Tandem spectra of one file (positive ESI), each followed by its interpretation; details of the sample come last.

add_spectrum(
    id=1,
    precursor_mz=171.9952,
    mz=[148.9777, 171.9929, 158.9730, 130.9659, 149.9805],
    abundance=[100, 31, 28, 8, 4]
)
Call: Likely inorganic or metal-containing ion. Retention time: 0.3 min.

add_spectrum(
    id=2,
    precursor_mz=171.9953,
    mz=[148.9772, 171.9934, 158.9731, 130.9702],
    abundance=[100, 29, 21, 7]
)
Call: Likely inorganic or metal-containing ion. Retention time: 0.3 min.

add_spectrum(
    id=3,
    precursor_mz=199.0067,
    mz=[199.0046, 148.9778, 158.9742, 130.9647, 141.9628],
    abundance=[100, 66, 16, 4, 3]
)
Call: Likely inorganic or metal-containing ion. Retention time: 0.3 min.

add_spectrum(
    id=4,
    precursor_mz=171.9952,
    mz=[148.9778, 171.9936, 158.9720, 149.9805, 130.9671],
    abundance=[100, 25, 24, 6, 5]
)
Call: Likely inorganic or metal-containing ion. Retention time: 0.3 min.

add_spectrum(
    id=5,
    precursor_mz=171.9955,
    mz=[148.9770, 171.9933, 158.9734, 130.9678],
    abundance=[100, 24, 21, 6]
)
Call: Likely inorganic or metal-containing ion. Retention time: 0.3 min.

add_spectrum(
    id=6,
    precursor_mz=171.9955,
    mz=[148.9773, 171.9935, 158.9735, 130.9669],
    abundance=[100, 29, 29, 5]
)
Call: Likely inorganic or metal-containing ion. Retention time: 0.3 min.

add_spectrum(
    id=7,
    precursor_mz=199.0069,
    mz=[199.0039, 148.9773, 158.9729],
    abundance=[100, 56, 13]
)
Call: Likely inorganic or metal-containing ion. Retention time: 0.3 min.

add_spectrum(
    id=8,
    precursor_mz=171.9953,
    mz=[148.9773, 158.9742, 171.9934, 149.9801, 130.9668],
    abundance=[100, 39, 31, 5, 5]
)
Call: Likely inorganic or metal-containing ion. Retention time: 0.3 min.

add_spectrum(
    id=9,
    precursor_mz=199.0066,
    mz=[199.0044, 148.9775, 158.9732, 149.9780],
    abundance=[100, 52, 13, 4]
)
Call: Likely inorganic or metal-containing ion. Retention time: 0.3 min.

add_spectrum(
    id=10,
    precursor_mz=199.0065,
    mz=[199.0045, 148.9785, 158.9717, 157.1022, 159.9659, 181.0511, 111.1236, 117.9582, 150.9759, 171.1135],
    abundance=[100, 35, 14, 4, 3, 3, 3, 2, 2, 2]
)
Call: Likely inorganic or metal-containing ion. This scan alone may not settle the call. Retention time: 0.4 min.

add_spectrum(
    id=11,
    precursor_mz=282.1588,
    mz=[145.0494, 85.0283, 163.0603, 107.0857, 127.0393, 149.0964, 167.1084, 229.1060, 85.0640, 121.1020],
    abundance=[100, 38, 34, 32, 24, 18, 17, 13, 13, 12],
    annotation=["C6H9O4+", "C4H5O2+", "C6H11O5+", "C8H11+", "C6H7O3+", "C10H13O+", "", "C11H17O5+ (loss of 2 H2O + NH3)", "C5H9O+", "C9H13+"]
)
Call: Best ion formula, uncertain: C11H24NO7+. Retention time: 0.4 min.

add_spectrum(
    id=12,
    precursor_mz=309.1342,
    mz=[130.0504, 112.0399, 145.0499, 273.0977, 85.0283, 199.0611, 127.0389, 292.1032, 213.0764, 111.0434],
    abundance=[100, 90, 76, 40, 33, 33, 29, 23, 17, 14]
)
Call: Fragments with one fitting formula: 112.0399 C5H6NO2+. Ranked ion formulas (unconfirmed): C17H17N4O2+ (score 0.38, explains 85%). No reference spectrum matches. Retention time: 0.4 min.

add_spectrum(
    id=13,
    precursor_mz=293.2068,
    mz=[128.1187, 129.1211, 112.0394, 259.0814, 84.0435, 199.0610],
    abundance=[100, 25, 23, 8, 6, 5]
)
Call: Ranked ion formulas (unconfirmed): C13H29N2O5+ (score 0.15, explains 66%). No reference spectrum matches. Retention time: 0.4 min.

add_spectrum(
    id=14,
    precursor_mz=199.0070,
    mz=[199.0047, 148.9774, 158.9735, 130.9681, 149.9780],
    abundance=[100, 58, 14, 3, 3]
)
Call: Likely inorganic or metal-containing ion. Retention time: 0.6 min.

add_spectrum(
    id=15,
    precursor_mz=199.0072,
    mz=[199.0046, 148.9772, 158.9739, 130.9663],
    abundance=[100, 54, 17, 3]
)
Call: Likely inorganic or metal-containing ion. Retention time: 0.6 min.

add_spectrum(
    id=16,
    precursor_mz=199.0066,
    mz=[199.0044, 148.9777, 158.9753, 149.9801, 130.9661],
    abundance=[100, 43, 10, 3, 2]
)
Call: Likely inorganic or metal-containing ion. Retention time: 0.6 min.

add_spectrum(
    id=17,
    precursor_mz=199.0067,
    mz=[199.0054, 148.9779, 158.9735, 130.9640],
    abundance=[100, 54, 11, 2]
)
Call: Likely inorganic or metal-containing ion. Retention time: 0.6 min.

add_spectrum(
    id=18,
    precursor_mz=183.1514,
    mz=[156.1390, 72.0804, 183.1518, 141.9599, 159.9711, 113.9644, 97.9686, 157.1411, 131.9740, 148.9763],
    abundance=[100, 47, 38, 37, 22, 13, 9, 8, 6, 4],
    annotation=["C9H18NO+ (loss of HCN)", "C4H10N+", "", "", "", "", "", "", "", ""]
)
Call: C10H19N2O+; most likely C10H18N2O as [M+H]+. No structure assigned. This scan alone may not settle the call. Retention time: 0.6 min.

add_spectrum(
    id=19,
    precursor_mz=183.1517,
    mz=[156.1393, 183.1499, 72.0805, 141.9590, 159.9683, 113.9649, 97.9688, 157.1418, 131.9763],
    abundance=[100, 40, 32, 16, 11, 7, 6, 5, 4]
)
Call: Losses from the precursor: HCN to 156.1393. No confident formula. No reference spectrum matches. Retention time: 0.7 min.

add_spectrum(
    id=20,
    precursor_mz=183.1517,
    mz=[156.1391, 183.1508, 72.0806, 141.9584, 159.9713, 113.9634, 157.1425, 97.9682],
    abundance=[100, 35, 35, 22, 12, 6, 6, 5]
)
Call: Losses from the precursor: HCN to 156.1391. No confident formula. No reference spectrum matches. Retention time: 0.7 min.

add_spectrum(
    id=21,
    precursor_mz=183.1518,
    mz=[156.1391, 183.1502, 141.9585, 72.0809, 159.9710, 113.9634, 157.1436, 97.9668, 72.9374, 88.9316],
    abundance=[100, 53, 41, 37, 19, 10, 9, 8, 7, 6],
    annotation=["C9H18NO+ (loss of HCN)", "C10H19N2O+ (precursor)", "", "C4H10N+", "", "", "", "", "", ""]
)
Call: C10H19N2O+; most likely C10H18N2O as [M+H]+. No structure assigned. Retention time: 0.8 min.

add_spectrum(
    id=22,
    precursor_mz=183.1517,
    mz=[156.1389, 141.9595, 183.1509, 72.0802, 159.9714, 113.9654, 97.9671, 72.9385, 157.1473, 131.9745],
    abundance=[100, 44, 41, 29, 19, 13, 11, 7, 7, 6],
    annotation=["C9H18NO+ (loss of HCN)", "", "C10H19N2O+ (precursor)", "C4H10N+", "", "", "", "", "", ""]
)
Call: C10H19N2O+; most likely C10H18N2O as [M+H]+. No structure assigned. Retention time: 0.8 min.

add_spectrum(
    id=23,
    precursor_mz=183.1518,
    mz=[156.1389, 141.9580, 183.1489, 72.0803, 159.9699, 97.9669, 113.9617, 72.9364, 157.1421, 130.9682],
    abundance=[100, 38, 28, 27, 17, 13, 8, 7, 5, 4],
    annotation=["C9H18NO+ (loss of HCN)", "", "C10H19N2O+ (precursor)", "C4H10N+", "", "", "", "", "", ""]
)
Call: C10H19N2O+; most likely C10H18N2O as [M+H]+. No structure assigned. Retention time: 0.8 min.

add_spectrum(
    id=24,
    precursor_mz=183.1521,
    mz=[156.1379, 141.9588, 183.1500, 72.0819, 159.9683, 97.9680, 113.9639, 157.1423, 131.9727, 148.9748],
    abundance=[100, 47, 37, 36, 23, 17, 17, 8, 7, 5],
    annotation=["C9H18NO+ (loss of HCN)", "", "C10H19N2O+ (precursor)", "C4H10N+", "", "", "", "", "", ""]
)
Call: C10H19N2O+; most likely C10H18N2O as [M+H]+. No structure assigned. Retention time: 0.8 min.

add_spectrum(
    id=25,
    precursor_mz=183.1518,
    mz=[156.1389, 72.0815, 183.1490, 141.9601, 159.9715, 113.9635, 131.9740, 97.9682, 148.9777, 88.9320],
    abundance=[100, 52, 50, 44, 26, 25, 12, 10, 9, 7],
    annotation=["C9H18NO+ (loss of HCN)", "C4H10N+", "C10H19N2O+ (precursor)", "", "", "", "", "", "", ""]
)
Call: C10H19N2O+; most likely C10H18N2O as [M+H]+. No structure assigned. Retention time: 0.8 min.

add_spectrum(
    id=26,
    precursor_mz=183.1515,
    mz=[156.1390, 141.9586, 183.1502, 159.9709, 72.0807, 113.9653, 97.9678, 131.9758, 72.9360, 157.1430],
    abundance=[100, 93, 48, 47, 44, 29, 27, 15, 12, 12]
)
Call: C10H19N2O+; most likely C10H18N2O as [M+H]+. No structure assigned. Much of the strong signal is not assigned to this ion. Retention time: 0.8 min.

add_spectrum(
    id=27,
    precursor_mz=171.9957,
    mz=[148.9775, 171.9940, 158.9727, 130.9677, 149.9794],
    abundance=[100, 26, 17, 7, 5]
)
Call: Likely inorganic or metal-containing ion. Retention time: 0.8 min.

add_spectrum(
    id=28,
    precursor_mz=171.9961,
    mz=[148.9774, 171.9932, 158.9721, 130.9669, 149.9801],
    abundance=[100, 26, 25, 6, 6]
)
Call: Likely inorganic or metal-containing ion. Retention time: 0.9 min.

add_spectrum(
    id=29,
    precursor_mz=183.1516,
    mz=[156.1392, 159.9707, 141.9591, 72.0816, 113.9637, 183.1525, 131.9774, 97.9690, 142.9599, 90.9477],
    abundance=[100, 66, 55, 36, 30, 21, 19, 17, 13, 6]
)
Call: C10H19N2O+; most likely C10H18N2O as [M+H]+. No structure assigned. Much of the strong signal is not assigned to this ion. Retention time: 0.9 min.

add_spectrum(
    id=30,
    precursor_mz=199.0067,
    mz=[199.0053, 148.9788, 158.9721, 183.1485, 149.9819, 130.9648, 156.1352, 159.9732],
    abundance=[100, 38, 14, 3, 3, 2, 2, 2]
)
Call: Likely inorganic or metal-containing ion. Retention time: 0.9 min.

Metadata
Mass spectrometer: Maxis II q-TOF
Preparation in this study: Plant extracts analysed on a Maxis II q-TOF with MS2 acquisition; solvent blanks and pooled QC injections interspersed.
Run type: pooled QC
Data set: Various plant parts
